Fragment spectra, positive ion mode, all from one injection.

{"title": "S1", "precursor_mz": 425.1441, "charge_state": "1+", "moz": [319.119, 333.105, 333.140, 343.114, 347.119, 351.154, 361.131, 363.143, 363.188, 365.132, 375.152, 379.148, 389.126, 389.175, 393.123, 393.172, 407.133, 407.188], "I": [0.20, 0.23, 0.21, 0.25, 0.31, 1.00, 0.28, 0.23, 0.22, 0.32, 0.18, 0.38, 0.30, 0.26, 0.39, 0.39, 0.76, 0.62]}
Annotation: Losses from the precursor: H2O to 407.133. No confident formula. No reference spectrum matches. Retention 3.6 min.

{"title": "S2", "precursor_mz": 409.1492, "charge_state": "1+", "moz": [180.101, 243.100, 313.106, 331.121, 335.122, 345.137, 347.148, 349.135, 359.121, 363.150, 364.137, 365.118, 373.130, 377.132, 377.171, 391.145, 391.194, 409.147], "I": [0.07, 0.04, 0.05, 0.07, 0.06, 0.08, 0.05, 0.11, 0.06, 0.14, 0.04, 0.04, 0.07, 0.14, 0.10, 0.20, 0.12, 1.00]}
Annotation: Ion formula probably C20H25O9+. Retention 3.9 min.

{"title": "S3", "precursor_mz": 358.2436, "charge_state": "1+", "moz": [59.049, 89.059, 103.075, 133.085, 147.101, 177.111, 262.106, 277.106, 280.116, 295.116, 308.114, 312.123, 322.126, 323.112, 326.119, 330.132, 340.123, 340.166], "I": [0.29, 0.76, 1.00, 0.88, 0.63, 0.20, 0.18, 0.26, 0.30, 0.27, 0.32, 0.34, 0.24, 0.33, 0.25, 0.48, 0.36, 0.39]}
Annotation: By mass alone: 147.101 C7H15O3+, 133.085 C6H13O3+, 103.075 C5H11O2+, 89.059 C4H9O2+, 59.049 C3H7O+. Often a marker: 133.085 (polyethylene glycol unit), 89.059 (polyethylene glycol unit); isomers are possible. No confident formula. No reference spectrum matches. Retention 3.6 min.

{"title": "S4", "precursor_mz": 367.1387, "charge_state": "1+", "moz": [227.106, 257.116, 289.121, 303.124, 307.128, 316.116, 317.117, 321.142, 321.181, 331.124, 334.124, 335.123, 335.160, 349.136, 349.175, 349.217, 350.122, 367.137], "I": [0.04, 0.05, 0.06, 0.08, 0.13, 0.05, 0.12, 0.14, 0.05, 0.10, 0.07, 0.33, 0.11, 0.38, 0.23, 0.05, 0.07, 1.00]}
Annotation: No confident formula. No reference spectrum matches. Retention 3.6 min.

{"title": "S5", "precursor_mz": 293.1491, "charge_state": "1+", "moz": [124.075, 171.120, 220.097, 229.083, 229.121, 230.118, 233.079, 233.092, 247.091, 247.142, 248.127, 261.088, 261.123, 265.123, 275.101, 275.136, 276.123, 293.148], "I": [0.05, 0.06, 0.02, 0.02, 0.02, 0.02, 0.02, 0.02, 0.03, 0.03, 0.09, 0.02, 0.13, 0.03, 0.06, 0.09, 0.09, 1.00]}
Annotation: Likely formula C15H20N2O4 ([M+H]+, ion C15H21N2O4+). This scan alone may not settle the call. Estimated probability 0.78. Retention 3.5 min.
Peak assignments: m/z 293.148 C15H21N2O4+ precursor; m/z 276.123 C15H18NO4+ loss of NH3; m/z 261.123 C14H17N2O3+ loss of CH4O; m/z 248.127 C14H18NO3+ loss of CH3NO; m/z 233.092 C12H13N2O3+ loss of C3H8O; m/z 233.079 C13H13O4+ loss of C2H8N2; m/z 124.075 C7H10NO+
Structure candidates for C15H20N2O4 [M+H]+, most likely first: Epiderstatin, CC1CC(C)C(O)=NC1=CC(=O)CC1CC(=O)N=C(O)C1 0.27; Bripiodionen, CC(C)C1OC(=C2C(=O)C(CC(N)=O)N=C2O)C=CC1C 0.07; CC1CC(C)C(O)=C(C(=N)CC2CC(=O)NC(=O)C2)C1=O 0.03; other 0.63

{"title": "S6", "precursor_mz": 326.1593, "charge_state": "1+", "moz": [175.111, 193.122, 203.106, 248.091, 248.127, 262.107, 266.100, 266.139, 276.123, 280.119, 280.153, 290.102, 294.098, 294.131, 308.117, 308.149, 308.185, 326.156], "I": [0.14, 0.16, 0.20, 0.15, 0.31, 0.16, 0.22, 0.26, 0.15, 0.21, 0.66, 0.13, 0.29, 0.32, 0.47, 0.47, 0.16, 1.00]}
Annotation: Losses from the precursor: H2O to 308.149, CH4O to 294.131, CH2O2 to 280.153. No confident formula. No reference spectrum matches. Retention 3.8 min.

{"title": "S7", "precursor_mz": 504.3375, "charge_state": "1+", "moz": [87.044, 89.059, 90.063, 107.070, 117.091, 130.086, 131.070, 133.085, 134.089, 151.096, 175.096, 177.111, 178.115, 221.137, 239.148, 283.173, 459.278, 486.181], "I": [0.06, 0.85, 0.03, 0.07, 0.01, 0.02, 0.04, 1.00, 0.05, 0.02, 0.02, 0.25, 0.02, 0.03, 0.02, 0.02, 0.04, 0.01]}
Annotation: Tentatively CCOCCOCCOCCOCCOCCOCCOCCOCCOCCOCCO (C22H46O11, [M+NH4]+). Class: Organooxygen compounds. Estimated probability 0.64. Retention 3.7 min.
Peak assignments: m/z 177.111 C8H17O4+; m/z 133.085 C6H13O3+; m/z 131.070 C6H11O3+; m/z 107.070 C4H11O3+; m/z 89.059 C4H9O2+; m/z 87.044 C4H7O2+
Structure candidates for C22H46O11 [M+NH4]+, most likely first: CCOCCOCCOCCOCCOCCOCCOCCOCCOCCOCCO 0.64; OCCOCCOCCOCCOCCCCOCCOCCOCCOCCOCCO 0.03; other 0.33

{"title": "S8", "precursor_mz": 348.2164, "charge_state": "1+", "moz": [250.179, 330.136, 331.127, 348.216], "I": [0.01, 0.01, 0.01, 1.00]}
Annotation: Ion formula probably C20H30NO4+. This scan alone may not settle the call. Retention 3.5 min.

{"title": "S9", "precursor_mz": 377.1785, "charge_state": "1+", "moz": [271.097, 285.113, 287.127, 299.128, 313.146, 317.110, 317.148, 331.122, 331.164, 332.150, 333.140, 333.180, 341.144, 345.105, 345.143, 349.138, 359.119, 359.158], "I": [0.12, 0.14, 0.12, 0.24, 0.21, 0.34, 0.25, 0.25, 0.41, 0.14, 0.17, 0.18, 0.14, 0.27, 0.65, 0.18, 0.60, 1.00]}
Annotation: Reads as metal adduct ion. Estimated probability 0.63. Retention 3.7 min.

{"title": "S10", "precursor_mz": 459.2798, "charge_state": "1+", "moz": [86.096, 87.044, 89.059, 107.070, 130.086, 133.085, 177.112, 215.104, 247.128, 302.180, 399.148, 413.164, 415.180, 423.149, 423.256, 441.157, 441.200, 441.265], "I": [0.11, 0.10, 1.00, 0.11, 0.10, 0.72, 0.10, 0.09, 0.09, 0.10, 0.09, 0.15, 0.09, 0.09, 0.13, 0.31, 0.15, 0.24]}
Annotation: Losses from the precursor: 2 H2O to 423.256. By mass alone: 133.085 C6H13O3+, 130.086 C6H12NO2+, 107.070 C4H11O3+, 89.059 C4H9O2+, 87.044 C4H7O2+, 86.096 C5H12N+. Often a marker: 133.085 (polyethylene glycol unit), 89.059 (polyethylene glycol unit); isomers are possible. No confident formula. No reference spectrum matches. Retention 3.7 min.

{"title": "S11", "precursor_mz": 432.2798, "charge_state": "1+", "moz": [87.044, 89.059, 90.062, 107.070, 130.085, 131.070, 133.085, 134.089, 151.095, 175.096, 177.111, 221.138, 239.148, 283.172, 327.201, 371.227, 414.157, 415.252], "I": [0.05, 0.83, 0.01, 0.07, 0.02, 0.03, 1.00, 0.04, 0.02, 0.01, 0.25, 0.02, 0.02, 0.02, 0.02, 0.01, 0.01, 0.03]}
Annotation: Likely Nonaethylene glycol, OCCOCCOCCOCCOCCOCCOCCOCCOCCO (C18H38O10, [M+NH4]+). Estimated probability 0.88. Retention 3.5 min.
Peak assignments: m/z 177.111 C8H17O4+ from *CCOCCOCCOCCO; m/z 133.085 C6H13O3+ from *CCOCCOCCO; m/z 107.070 C4H11O3+ from *OCCOCCO; m/z 89.059 C4H9O2+ from *CCOCCO; m/z 87.044 C4H7O2+
Structure candidates for C18H38O10 [M+NH4]+, most likely first: Nonaethylene glycol, OCCOCCOCCOCCOCCOCCOCCOCCOCCO 0.88; other 0.12

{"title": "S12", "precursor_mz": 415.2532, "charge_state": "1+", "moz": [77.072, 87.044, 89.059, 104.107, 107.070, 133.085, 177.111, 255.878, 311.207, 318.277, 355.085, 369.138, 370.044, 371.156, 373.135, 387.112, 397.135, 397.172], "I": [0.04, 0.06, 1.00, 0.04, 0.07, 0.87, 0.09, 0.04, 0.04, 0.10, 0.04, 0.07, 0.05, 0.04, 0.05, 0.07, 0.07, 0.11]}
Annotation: Likely Nonaethylene glycol, OCCOCCOCCOCCOCCOCCOCCOCCOCCO (C18H38O10, [M+H]+). Class: Organooxygen compounds. This scan alone may not settle the call. Estimated probability 0.90. Retention 3.5 min.
Peak assignments: m/z 177.111 C8H17O4+ from *CCOCCOCCOCCO; m/z 133.085 C6H13O3+ from *CCOCCOCCO; m/z 107.070 C4H11O3+ from *OCCOCCO; m/z 89.059 C4H9O2+ from *CCOCCO; m/z 87.044 C4H7O2+
Structure candidates for C18H38O10 [M+H]+, most likely first: Nonaethylene glycol, OCCOCCOCCOCCOCCOCCOCCOCCOCCO 0.90; other 0.10

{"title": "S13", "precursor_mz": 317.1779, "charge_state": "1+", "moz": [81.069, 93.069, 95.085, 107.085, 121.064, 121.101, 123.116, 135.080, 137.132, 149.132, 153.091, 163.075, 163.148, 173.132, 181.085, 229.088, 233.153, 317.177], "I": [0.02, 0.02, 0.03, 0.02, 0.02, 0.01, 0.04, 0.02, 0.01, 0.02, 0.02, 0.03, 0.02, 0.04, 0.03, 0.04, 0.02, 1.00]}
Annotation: Ion formula probably C16H29O4S+. Another ion of the same compound would help confirm this. Estimated probability 0.72. Retention 3.8 min.
Peak assignments: m/z 317.177 C16H29O4S+ precursor; m/z 233.153 C15H21O2+ loss of CH8O2S; m/z 229.088 C11H17O3S+ loss of C5H12O; m/z 181.085 C10H13O3+; m/z 173.132 C13H17+; m/z 163.148 C12H19+; m/z 163.075 C10H11O2+; m/z 153.091 C9H13O2+; m/z 149.132 C11H17+; m/z 137.132 C10H17+; m/z 135.080 C9H11O+; m/z 123.116 C9H15+; m/z 121.101 C9H13+; m/z 121.064 C8H9O+; m/z 107.085 C8H11+; m/z 95.085 C7H11+; m/z 93.069 C7H9+; m/z 81.069 C6H9+

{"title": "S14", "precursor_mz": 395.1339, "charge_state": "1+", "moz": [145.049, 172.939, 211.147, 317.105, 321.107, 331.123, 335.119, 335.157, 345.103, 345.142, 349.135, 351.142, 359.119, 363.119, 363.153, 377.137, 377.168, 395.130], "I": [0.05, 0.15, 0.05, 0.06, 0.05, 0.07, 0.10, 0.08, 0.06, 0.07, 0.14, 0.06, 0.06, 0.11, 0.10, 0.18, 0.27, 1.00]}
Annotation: Ion formula probably C19H23O9+. This scan alone may not settle the call. Retention 3.5 min.

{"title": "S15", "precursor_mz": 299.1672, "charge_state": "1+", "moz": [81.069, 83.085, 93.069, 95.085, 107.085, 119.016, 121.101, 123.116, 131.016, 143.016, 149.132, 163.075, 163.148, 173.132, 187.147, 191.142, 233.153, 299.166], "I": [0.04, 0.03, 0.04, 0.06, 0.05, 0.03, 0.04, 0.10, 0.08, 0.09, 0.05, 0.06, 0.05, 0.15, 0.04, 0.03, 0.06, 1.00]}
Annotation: Ion formula probably C16H27O3S+. Estimated probability 0.75. Retention 3.8 min.
Peak assignments: m/z 299.166 C16H27O3S+ precursor; m/z 233.153 C15H21O2+ loss of CH6OS; m/z 191.142 C13H19O+; m/z 187.147 C14H19+; m/z 173.132 C13H17+; m/z 163.148 C12H19+; m/z 163.075 C10H11O2+; m/z 149.132 C11H17+; m/z 143.016 C6H7O2S+; m/z 131.016 C5H7O2S+; m/z 123.116 C9H15+; m/z 121.101 C9H13+; m/z 119.016 C4H7O2S+; m/z 107.085 C8H11+; m/z 95.085 C7H11+; m/z 93.069 C7H9+; m/z 83.085 C6H11+; m/z 81.069 C6H9+

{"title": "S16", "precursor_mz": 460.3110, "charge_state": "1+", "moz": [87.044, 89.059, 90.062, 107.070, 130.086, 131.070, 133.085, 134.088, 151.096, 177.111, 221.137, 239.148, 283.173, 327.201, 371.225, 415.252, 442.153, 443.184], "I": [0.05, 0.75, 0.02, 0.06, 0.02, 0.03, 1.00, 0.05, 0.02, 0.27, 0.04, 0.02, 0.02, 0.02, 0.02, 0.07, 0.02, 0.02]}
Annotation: Tentatively PEG-10EO, CCOCCOCCOCCOCCOCCOCCOCCOCCOCCO (C20H42O10, [M+NH4]+). Class: Organooxygen compounds. Estimated probability 0.54. Retention 3.5 min.
Peak assignments: m/z 415.252 C18H39O10+ loss of C2H7N; m/z 221.137 C10H21O5+; m/z 177.111 C8H17O4+; m/z 133.085 C6H13O3+; m/z 107.070 C4H11O3+; m/z 89.059 C4H9O2+; m/z 87.044 C4H7O2+
Structure candidates for C20H42O10 [M+NH4]+, most likely first: PEG-10EO, CCOCCOCCOCCOCCOCCOCCOCCOCCOCCO 0.54; other 0.46

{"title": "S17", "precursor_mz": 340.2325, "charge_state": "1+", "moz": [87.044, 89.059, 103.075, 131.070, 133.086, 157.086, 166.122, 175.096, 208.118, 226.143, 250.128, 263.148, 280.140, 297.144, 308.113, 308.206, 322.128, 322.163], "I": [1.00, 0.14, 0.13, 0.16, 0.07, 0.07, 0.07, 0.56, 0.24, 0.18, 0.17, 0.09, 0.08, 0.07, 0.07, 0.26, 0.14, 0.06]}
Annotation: Ion formula probably C15H34NO7+. This scan alone may not settle the call. Estimated probability 0.74. Retention 3.6 min.
Peak assignments: m/z 308.206 C14H30NO6+ loss of CH4O; m/z 263.148 C12H23O6+ loss of C3H11NO; m/z 226.143 C12H20NO3+; m/z 175.096 C8H15O4+; m/z 166.122 C10H16NO+; m/z 157.086 C8H13O3+; m/z 133.086 C6H13O3+; m/z 131.070 C6H11O3+; m/z 103.075 C5H11O2+; m/z 89.059 C4H9O2+; m/z 87.044 C4H7O2+

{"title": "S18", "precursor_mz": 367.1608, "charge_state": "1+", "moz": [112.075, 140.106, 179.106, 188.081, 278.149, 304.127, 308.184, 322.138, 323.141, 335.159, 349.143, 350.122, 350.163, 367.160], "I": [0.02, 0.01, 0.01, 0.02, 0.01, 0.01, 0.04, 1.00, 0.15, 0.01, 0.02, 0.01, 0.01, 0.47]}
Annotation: Ion formula probably C16H23N4O6+. This scan alone may not settle the call. Estimated probability 0.74. Retention 3.7 min.
Peak assignments: m/z 367.160 C16H23N4O6+ precursor; m/z 322.138 C15H20N3O5+ loss of CH3NO

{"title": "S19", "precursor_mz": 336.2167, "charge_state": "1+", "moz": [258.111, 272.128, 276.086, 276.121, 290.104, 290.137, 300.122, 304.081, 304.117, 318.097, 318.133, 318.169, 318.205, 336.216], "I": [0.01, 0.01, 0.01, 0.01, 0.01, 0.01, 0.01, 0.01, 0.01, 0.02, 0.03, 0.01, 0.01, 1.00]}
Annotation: Likely calcium adduct ion: CaC13H34N3O4+. Estimated probability 0.58. Retention 3.6 min.

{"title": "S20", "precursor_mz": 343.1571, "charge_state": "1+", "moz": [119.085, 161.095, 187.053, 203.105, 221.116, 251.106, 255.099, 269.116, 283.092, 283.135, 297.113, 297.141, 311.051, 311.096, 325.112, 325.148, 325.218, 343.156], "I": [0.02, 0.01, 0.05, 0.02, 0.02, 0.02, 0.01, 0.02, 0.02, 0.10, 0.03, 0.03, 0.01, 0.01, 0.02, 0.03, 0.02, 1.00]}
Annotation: Losses from the precursor: C2H6O to 297.113, C2H4O2 to 283.135. Candidate ion formulas, none certain: C17H27O5S+ (score 0.67, explains 50%). Under C17H27O5S+: fragments: 297.113 C15H21O4S+, 283.135 C15H23O3S+, 221.116 C13H17O3+, 203.105 C13H15O2+, 161.095 C11H13O+, 119.085 C9H11+. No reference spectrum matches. Retention 3.8 min.

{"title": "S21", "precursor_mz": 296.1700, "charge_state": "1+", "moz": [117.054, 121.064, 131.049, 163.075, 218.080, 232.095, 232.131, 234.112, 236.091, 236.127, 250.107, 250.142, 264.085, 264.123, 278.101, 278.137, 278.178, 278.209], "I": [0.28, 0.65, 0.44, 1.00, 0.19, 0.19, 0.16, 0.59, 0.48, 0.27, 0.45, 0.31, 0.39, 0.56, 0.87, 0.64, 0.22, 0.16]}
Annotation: By mass alone: 117.054 C5H9O3+. No confident formula. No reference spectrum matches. Retention 3.6 min.

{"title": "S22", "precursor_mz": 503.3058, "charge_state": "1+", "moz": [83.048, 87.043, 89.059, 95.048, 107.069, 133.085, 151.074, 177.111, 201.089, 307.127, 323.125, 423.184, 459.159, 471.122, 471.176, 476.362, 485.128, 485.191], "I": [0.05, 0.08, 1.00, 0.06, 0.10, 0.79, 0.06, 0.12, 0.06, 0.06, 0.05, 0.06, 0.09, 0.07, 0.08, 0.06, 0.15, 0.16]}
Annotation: Likely undecaethylene glycol, OCCOCCOCCOCCOCCOCCOCCOCCOCCOCCOCCO (C22H46O12, [M+H]+). Class: Organooxygen compounds. Estimated probability 0.83. Retention 3.9 min.
Peak assignments: m/z 201.089 C13H13O2+; m/z 177.111 C8H17O4+ from *CCOCCOCCOCCO; m/z 151.074 C9H11O2+; m/z 133.085 C6H13O3+ from *CCOCCOCCO; m/z 107.069 C4H11O3+ from *OCCOCCO; m/z 95.048 C6H7O+; m/z 89.059 C4H9O2+ from *CCOCCO; m/z 87.043 C4H7O2+; m/z 83.048 C5H7O+
Structure candidates for C22H46O12 [M+H]+, most likely first: undecaethylene glycol, OCCOCCOCCOCCOCCOCCOCCOCCOCCOCCOCCO 0.83; other 0.17

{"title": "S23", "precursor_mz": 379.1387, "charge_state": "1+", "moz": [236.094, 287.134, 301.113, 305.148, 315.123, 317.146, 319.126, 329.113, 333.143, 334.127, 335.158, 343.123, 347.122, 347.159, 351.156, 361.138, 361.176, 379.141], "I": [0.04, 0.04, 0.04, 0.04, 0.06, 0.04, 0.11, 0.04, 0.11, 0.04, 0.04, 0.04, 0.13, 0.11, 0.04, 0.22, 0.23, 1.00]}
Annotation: Ion formula probably C19H23O8+. This scan alone may not settle the call. Retention 3.6 min.

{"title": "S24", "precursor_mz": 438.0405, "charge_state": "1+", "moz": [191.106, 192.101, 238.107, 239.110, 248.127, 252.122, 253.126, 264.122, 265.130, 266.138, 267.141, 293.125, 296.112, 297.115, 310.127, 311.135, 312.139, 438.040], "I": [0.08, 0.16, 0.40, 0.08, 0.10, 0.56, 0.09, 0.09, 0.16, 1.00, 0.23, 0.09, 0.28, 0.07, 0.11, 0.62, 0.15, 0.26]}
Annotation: No confident formula. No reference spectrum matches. Retention 3.7 min.

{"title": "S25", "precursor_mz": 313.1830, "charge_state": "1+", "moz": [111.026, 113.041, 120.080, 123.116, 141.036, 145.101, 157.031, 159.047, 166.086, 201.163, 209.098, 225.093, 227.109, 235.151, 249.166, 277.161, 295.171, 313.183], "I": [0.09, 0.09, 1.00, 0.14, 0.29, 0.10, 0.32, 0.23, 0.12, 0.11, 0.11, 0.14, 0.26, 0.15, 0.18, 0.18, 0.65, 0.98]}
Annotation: Losses from the precursor: H2O to 295.171, 2 H2O to 277.161, CH2O2 + H2O to 249.166. By mass alone: 123.116 C9H15+. No confident formula. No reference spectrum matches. Retention 3.9 min.

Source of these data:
Source given for the study: environmental samples
MS platform: LTQ Orbitrap Elite
Material: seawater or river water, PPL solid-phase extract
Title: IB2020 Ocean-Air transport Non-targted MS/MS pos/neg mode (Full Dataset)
